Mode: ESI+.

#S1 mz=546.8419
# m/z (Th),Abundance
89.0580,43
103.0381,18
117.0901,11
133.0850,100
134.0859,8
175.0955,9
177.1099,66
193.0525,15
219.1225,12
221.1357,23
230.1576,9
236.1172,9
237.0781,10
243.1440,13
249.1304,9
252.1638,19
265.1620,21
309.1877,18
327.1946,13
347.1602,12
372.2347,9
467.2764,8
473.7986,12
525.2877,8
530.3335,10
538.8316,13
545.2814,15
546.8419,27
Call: Fragments with one fitting formula: 103.0381 C4H7O3+, 89.0580 C4H9O2+. Possible markers: 89.0580 (polyethylene glycol unit). Retention 3.5 min.

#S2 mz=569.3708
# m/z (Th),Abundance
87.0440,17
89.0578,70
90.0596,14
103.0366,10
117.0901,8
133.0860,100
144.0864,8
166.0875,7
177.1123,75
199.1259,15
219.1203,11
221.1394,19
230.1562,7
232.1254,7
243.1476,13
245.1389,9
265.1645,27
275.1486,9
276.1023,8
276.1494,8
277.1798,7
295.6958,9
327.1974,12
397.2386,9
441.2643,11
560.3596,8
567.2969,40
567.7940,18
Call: Fragments with one fitting formula: 89.0578 C4H9O2+, 87.0440 C4H7O2+. Possible markers: 89.0578 (polyethylene glycol unit). Retention 3.5 min.

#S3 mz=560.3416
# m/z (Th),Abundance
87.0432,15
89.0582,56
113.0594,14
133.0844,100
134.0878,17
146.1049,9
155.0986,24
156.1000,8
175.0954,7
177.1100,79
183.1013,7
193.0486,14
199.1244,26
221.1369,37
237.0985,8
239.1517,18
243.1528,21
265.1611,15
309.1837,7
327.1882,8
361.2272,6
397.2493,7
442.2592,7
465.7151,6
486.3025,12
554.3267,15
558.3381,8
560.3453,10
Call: Fragments with one fitting formula: 89.0582 C4H9O2+, 87.0432 C4H7O2+. Possible markers: 89.0582 (polyethylene glycol unit). Retention 3.5 min.

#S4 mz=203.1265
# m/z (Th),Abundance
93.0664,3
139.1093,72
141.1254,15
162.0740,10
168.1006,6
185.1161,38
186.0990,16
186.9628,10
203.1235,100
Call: Neutral losses: NH3 to 186.0990, H2O to 185.1161, CH2O2 + H2O to 139.1093. Retention 3.5 min.

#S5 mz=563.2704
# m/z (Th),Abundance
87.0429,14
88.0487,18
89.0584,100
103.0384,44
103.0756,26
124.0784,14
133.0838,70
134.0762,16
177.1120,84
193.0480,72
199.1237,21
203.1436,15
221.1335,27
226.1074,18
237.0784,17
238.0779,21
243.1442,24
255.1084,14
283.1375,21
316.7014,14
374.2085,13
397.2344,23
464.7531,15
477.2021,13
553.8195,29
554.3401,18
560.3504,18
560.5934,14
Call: Tentative composition C26H43O13+. This ion alone may not settle the call. (p = 0.84). Retention 3.6 min.

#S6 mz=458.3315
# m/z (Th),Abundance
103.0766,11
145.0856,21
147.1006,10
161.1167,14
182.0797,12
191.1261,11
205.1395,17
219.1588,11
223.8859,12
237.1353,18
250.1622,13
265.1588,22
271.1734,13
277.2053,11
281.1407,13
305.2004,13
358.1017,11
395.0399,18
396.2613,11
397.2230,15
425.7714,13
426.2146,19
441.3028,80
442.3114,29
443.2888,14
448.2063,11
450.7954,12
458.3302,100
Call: Neutral losses: NH3 to 441.3028. Retention 3.6 min.

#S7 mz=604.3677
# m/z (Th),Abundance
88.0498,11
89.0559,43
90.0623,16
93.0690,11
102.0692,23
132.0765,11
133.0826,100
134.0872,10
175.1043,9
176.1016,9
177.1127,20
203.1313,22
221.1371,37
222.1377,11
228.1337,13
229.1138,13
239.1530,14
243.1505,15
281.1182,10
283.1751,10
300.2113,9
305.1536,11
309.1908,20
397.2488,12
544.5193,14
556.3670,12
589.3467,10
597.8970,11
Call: Fragments: 309.1908 C14H29O7+, 221.1371 C10H21O5+, 177.1127 C8H17O4+, 93.0690 C7H9+. Tentative composition C30H54NO11+. Much of the strong signal is not assigned to this ion. Retention 3.6 min.

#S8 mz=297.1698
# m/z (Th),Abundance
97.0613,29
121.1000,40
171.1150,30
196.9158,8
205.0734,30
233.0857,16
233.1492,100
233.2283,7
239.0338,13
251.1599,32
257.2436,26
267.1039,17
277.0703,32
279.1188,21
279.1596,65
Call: Neutral losses: H2O to 279.1596. Peaks explained: 279.1596 C16H23O4+, 171.1150 C13H15+, 121.1000 C9H13+. Tentative composition C16H25O5+. Retention 3.6 min.

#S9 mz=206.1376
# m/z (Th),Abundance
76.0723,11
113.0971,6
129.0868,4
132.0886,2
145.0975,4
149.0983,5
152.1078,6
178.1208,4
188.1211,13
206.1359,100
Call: Composition C9H20NO4+; not identified further. A better scan would help confirm this. Retention 3.7 min.

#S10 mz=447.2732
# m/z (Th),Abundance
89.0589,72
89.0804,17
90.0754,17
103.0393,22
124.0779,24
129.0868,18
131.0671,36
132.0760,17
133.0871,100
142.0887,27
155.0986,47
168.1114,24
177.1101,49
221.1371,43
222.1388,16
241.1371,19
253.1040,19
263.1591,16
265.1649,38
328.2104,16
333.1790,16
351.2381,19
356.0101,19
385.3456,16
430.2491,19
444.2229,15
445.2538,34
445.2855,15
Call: Neutral losses: NH3 to 430.2491. Fragments with one fitting formula: 89.0589 C4H9O2+. Possible markers: 89.0589 (polyethylene glycol unit). Retention 3.7 min.

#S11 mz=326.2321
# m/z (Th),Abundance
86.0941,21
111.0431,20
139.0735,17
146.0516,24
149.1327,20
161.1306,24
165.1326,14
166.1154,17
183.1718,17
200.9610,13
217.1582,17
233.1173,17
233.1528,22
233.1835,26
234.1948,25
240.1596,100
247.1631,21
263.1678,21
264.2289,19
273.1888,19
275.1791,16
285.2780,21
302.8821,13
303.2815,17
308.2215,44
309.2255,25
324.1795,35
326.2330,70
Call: Neutral losses: H2O to 308.2215. Main product ions: 308.2215 C18H30NO3+, 240.1596 C13H22NO3+, 161.1306 C12H17+. Tentative composition C18H32NO4+. Retention 3.8 min.

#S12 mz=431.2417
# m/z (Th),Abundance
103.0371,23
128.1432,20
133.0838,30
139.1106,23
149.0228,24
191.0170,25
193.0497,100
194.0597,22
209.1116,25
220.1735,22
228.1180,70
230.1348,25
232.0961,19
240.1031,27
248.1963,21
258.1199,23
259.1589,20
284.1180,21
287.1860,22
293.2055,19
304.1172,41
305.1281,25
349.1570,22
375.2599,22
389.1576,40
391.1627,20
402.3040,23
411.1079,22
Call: Fragments with one fitting formula: 128.1432 C8H18N+, 103.0371 C4H7O3+. Retention 3.8 min.

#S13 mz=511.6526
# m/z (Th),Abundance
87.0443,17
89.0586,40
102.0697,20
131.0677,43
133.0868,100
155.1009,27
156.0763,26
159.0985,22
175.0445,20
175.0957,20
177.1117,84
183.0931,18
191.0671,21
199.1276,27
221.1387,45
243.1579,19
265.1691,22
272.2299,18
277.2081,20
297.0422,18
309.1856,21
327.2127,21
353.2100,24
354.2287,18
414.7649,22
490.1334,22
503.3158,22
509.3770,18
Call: Fragments with one fitting formula: 89.0586 C4H9O2+, 87.0443 C4H7O2+. Possible markers: 89.0586 (polyethylene glycol unit). Retention 3.8 min.

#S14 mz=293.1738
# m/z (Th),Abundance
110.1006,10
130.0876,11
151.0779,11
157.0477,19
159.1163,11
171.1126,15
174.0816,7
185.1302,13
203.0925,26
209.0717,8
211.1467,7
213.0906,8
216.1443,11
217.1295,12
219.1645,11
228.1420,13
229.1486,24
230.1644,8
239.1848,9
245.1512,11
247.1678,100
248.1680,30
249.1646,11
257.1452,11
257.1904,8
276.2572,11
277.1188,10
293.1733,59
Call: Neutral losses: CH2O2 to 247.1678. Composition C17H25O4+; not identified further. A better scan would help confirm this. Retention 3.8 min.

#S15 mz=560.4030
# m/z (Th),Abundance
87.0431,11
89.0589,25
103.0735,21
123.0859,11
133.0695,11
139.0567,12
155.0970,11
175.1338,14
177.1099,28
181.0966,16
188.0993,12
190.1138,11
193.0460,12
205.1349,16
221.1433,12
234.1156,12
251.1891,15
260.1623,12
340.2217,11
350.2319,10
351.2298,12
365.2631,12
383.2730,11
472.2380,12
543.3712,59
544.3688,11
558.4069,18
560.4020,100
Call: Fragments with one fitting formula: 89.0589 C4H9O2+, 87.0431 C4H7O2+. Possible markers: 89.0589 (polyethylene glycol unit). Retention 3.9 min.

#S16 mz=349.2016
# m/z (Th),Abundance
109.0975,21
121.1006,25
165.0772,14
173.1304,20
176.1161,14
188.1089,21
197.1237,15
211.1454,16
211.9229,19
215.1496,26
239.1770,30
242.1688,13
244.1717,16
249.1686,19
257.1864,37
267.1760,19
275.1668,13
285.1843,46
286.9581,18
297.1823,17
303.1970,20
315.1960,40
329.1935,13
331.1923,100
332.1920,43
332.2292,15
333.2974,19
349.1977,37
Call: Neutral losses: H2O to 331.1923, CH2O2 to 303.1970, CH2O2 + H2O to 285.1843. Fragments: 331.1923 C20H27O4+, 303.1970 C19H27O3+, 285.1843 C19H25O2+, 239.1770 C18H23+, 173.1304 C13H17+, 121.1006 C9H13+. Likely formula C20H28O5 ([M+H]+, ion C20H29O5+). Retention 4.0 min.

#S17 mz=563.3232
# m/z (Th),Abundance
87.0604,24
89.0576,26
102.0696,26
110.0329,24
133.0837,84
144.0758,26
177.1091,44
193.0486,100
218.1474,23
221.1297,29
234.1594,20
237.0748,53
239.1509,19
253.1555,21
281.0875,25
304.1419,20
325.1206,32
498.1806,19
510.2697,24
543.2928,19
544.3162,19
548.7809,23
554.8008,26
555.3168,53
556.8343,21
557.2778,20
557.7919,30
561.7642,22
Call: Tentative composition C24H51O14+. A better scan would help confirm this. Much of the strong signal is not assigned to this ion. Retention 4.0 min.

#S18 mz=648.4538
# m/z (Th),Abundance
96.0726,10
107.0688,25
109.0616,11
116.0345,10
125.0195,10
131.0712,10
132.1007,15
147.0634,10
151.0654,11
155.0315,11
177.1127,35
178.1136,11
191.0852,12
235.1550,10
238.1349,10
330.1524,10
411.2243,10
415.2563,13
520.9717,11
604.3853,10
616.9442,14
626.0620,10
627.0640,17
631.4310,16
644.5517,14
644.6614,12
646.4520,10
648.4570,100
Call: Neutral losses: NH3 to 631.4310. Fragments with one fitting formula: 107.0688 C4H11O3+. Retention 4.0 min.

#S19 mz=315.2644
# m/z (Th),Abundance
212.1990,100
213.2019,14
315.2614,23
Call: Tentatively 2-[3-(decanoylamino)propyl-dimethylazaniumyl]acetate, CCCCCCCCCC(=O)NCCC[N+](C)(C)CC(=O)[O-] (C17H34N2O3, [M+H]+). (p = 0.53). Retention 4.0 min.
Structure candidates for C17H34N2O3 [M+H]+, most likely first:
  2-[3-(decanoylamino)propyl-dimethylazaniumyl]acetate, CCCCCCCCCC(=O)NCCC[N+](C)(C)CC(=O)[O-] 0.53
  something else 0.47

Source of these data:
Sample origin: Homo sapiens
Acquired on: maXis
Study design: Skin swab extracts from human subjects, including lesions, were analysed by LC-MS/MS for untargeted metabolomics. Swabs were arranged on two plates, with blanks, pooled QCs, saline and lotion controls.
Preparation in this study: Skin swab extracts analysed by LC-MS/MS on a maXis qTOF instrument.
Material: skin swab extract
Data set: skin swabs
